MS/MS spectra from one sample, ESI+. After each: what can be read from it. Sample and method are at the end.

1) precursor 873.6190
319.240 ... 35
337.251 ... 196
338.255 ... 49
355.263 ... 106 C24H35O2+
356.265 ... 27
373.274 ... 63 C24H37O3+
412.283 ... 999 C26H38NO3+
413.286 ... 286
414.291 ... 57
430.294 ... 137 C26H40NO4+
431.295 ... 38
448.304 ... 79 C26H42NO5+
449.307 ... 20
766.540 ... 109 C43H76NO10+
767.543 ... 61
784.551 ... 156 C50H74NO6+ (H11NO4 lost)
785.554 ... 81 C47H77O9+ (C3H8N2O lost)
786.561 ... 23
802.563 ... 124 C50H76NO7+ (H9NO3 lost)
803.567 ... 64
820.574 ... 122 C50H78NO8+ (2 H2O + NH3 lost)
821.572 ... 64 C49H77N2O8+ (CH8O2 lost)
822.579 ... 21
838.583 ... 107 C50H80NO9+ (H2O + NH3 lost)
839.589 ... 59
856.592 ... 134 C50H82NO10+ (NH3 lost)
857.597 ... 78
858.599 ... 22
Annotation: Tentatively CC(CCC(=O)OC1CCC2(C)C(C1)CC(O)C1C2CC(O)C2(C)C(C(C)CCC(=O)NCC(=O)O)CCC12)C1CCC2C3C(O)CC4CC(O)CCC4(C)C3CC(O)C12C or a related isomer (C50H81NO10, [M+NH4]+). Class: Steroids and steroid derivatives. Estimated probability 0.51. Eluted at 388 s.
Structure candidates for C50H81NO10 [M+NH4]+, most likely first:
- 29% CC(CCC(=O)OC1CCC2(C)C(C1)CC(O)C1C2CC(O)C2(C)C(C(C)CCC(=O)NCC(=O)O)CCC12)C1CCC2C3C(O)CC4CC(O)CCC4(C)C3CC(O)C12C
- 23% CC(CCC(=O)NCC(=O)OC1CCC2(C)C(C1)CC(O)C1C2CC(O)C2(C)C(C(C)CCC(=O)O)CCC12)C1CCC2C3C(O)CC4CC(O)CCC4(C)C3CC(O)C12C
- 48% other

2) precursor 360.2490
95.082 ... 146
105.068 ... 351 C8H9+
107.083 ... 213
109.104 ... 145
119.084 ... 304 C9H11+
121.099 ... 217
129.071 ... 220 C10H9+
131.084 ... 222 C10H11+
133.097 ... 191
145.101 ... 232 C11H13+
147.114 ... 130
149.129 ... 168
161.132 ... 285 C12H17+
171.118 ... 183 C13H15+
175.117 ... 138
175.149 ... 233 C13H19+
185.135 ... 165
189.164 ... 213 C14H21+
199.145 ... 189
201.162 ... 140 C15H21+
203.177 ... 195 C15H23+
245.230 ... 153
269.228 ... 256 C20H29+ (C2H5NO3 lost)
287.233 ... 184 C20H31O+ (C2H3NO2 lost)
296.291 ... 407
358.288 ... 184
358.338 ... 501
360.250 ... 999 precursor
Annotation: Ion formula probably C22H34NO3+. Estimated probability 0.89. Eluted at 395 s.

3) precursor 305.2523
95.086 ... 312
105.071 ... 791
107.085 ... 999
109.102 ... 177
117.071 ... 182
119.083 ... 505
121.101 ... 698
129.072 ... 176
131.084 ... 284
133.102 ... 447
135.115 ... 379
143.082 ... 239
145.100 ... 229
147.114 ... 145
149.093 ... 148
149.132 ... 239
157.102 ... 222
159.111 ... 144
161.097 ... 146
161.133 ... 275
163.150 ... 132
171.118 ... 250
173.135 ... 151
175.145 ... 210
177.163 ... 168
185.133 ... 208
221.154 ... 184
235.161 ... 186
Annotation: Ranked ion formulas (unconfirmed): C14H33N4O3+ (84% of fragment height). Eluted at 380 s.

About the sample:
Source given for the study: animalia
Acquired on: maXis
Preparation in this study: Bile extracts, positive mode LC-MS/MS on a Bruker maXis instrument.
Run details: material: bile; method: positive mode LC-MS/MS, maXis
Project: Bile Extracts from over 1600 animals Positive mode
